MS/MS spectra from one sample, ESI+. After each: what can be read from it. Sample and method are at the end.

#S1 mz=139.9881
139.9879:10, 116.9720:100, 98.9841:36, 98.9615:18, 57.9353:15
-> Reads as inorganic or metal-containing ion. Estimated probability 0.80. RT 636 s.

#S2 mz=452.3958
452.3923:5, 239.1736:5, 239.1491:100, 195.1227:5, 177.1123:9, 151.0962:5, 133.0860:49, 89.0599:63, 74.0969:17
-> Likely CCCCCCCCCCCCCCOCCOCCOCCOCCOCCO or a close isomer (C24H50O6, [M+NH4]+). Class: Organooxygen compounds. Estimated probability 0.74. RT 686 s.
Peaks:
  452.3923: precursor
  239.1491: C10H23O6+
  195.1227: C8H19O5+
  151.0962: C6H15O4+
Structure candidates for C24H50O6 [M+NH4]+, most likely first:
  CCCCCCCCCCCCCCOCCOCCOCCOCCOCCO: 74%
  other: 26%

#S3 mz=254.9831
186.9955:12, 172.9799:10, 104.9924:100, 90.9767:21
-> Likely salt cluster ion: C5H7O6Na4+. Estimated probability 0.97. RT 840 s.

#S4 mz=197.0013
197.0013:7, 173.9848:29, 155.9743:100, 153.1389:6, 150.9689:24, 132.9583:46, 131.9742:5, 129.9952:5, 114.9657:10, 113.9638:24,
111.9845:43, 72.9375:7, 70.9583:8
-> Reads as inorganic or metal-containing ion. Estimated probability 0.80. RT 680 s.

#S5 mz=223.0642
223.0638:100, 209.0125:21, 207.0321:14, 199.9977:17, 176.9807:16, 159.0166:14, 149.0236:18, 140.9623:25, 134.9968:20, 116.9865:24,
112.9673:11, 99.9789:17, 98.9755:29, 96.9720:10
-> Formula: undetermined. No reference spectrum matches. RT 635 s.

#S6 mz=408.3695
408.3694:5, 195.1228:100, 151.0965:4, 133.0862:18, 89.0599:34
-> C22H50NO5+; most likely C22H46O5 as [M+NH4]+. No structure assigned. Class: Organooxygen compounds. Estimated probability 0.84. RT 686 s.
Peaks:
  408.3694: precursor
  195.1228: C8H19O5+
  151.0965: C6H15O4+
Structure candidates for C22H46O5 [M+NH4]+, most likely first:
  2-[2-[2-(2-tetradecoxyethoxy)ethoxy]ethoxy]ethanol, CCCCCCCCCCCCCCOCCOCCOCCOCCO: 30%
  CCCCCCCCCCCCC(C)OCCOCCOCCOCCO (in silico): 3%
  other: 67%

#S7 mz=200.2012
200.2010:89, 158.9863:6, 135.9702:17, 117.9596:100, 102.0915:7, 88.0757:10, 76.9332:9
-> Best ion formula, uncertain: C12H26NO+. Some main peaks are unassigned, so the spectrum may be mixed. RT 646 s.

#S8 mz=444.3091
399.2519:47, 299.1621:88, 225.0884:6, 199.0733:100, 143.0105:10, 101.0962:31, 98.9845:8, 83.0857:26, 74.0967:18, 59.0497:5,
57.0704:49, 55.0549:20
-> C20H47NO7P+; most likely C20H43O7P as [M+NH4]+. No structure assigned. Class: Organic phosphoric acids and derivatives. Estimated probability 0.88. RT 668 s.
Peaks:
  399.2519: C18H40O7P+ loss of C2H7N
  299.1621: C12H28O6P+ loss of C8H19NO
  225.0884: C8H18O5P+
  199.0733: C6H16O5P+
  143.0105: C2H8O5P+
  101.0962: C6H13O+
  98.9845: H4O4P+
  83.0857: C6H11+
  59.0497: C3H7O+
  57.0704: C4H9+
  55.0549: C4H7+

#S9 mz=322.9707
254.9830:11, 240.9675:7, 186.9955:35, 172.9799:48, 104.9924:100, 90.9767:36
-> Likely salt cluster ion: C6H8O8Na5+. Estimated probability 0.82. RT 840 s.

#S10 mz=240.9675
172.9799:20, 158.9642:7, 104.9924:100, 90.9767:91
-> Likely salt cluster ion: C4H5O6Na4+. Estimated probability 0.97. RT 839 s.

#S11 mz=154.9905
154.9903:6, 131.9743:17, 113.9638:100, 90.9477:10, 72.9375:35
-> Reads as inorganic or metal-containing ion. Estimated probability 0.80. RT 674 s.

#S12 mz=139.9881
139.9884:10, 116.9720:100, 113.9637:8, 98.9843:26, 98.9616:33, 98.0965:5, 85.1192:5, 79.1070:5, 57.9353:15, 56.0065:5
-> Reads as inorganic or metal-containing ion. Estimated probability 0.80. RT 668 s.

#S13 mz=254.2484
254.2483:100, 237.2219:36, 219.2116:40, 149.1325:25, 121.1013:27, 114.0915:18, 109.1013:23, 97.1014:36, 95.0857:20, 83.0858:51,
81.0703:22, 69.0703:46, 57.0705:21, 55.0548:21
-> C16H32NO+; most likely C16H31NO as [M+H]+. No structure assigned. Class: Fatty Acyls. Estimated probability 0.75. RT 689 s.
Peaks:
  254.2483: precursor
  237.2219: C16H29O+ loss of NH3
  219.2116: C16H27+ loss of H2O + NH3
  121.1013: C9H13+ loss of C7H19NO
  114.0915: C6H12NO+ loss of C10H20
  109.1013: C8H13+ loss of C8H19NO
  97.1014: C7H13+ loss of C9H19NO
  95.0857: C7H11+ loss of C9H21NO
  83.0858: C6H11+ loss of C10H21NO
  81.0703: C6H9+ loss of C10H23NO
  69.0703: C5H9+ loss of C11H23NO
  57.0705: C4H9+ loss of C12H23NO
  55.0548: C4H7+ loss of C12H25NO

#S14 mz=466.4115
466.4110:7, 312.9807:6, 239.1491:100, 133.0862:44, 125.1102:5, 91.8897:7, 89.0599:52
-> C25H56NO6+; most likely C25H52O6 as [M+NH4]+. No structure assigned. Estimated probability 0.88. RT 699 s.
Peaks:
  466.4110: precursor
  239.1491: C10H23O6+
Structure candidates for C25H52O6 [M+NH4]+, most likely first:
  CCCCCCCCCCCCCCCOCCOCCOCCOCCOCCO: 29%
  CCCCCCCCCCCCCC(C)OCCOCCOCCOCCOCCO (in silico): 6%
  other: 65%

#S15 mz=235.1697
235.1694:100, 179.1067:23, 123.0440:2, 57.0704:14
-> Likely 3,5-Ditert-butyl-4-hydroxybenzaldehyde, CC(C)(C)c1cc(C=O)cc(C(C)(C)C)c1O (C15H22O2, [M+H]+). Estimated probability 0.88. RT 661 s.
Peaks:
  235.1694: precursor
  179.1067: C11H15O2+ from *c1cc(C=O)cc(C(C)(C)C)c1O
  123.0440: C7H7O2+ loss of C8H16
  57.0704: C4H9+ from *C(C)(C)C
Structure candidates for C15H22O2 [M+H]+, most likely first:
  3,5-Ditert-butyl-4-hydroxybenzaldehyde, CC(C)(C)c1cc(C=O)cc(C(C)(C)C)c1O: 88%
  3,5-Di-tert-butylsalicylaldehyde, CC(C)(C)c1cc(C=O)c(O)c(C(C)(C)C)c1: 6%
  other: 6%

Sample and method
MS platform: Q Exactive
Study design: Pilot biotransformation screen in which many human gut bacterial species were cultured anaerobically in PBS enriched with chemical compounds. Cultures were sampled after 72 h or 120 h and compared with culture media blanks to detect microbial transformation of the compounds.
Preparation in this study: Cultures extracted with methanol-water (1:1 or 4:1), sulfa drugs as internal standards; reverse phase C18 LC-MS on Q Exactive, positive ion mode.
Sample metadata: method: reverse phase C18, positive mode, Q Exactive; run type: pooled QC
Study: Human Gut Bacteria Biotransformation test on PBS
